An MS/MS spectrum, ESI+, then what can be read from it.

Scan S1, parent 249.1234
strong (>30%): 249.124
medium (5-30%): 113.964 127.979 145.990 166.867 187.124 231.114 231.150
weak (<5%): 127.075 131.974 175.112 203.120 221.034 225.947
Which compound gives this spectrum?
Low-mass fragments fit 127.075 C7H11O2+. tR 43 s.

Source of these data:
Source given for the study: environmental samples
Mass spectrometer: Q Exactive
Run details: method: C18 reverse phase, positive ESI, Q Exactive; material: seawater dissolved organic matter; extract: PPL solid-phase extraction, methanol elution
Study: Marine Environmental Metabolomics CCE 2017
